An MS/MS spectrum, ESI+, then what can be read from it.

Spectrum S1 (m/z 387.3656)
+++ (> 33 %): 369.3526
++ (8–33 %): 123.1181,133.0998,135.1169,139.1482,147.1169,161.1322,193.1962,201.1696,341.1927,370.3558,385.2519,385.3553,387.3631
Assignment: C24H51OS+; most likely C24H50OS as [M+H]+. No structure assigned. Estimated probability 0.72. Eluted at 578 s.
Peak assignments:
m/z 139.1482 C10H19+
m/z 369.3526 C24H49S+ (loss of H2O)
m/z 387.3631 C24H51OS+ precursor
Chance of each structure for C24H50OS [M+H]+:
1-dodecylsulfinyldodecane, CCCCCCCCCCCCS(=O)CCCCCCCCCCCC, p=0.38
1-sulfanyltetracosan-2-ol, CCCCCCCCCCCCCCCCCCCCCCC(O)CS, p=0.04
24-sulfanyltetracosan-1-ol, OCCCCCCCCCCCCCCCCCCCCCCCCS, p=0.04
something else, p=0.54

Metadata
Organism or sample type: Homo sapiens
MS platform: maXis
Study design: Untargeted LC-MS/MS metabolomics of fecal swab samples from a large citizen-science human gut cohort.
Clinical group: healthy
Extract: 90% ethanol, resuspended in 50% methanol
Material: feces
Title: AmericanGut3K dataset
Tags: Fecal
MassIVE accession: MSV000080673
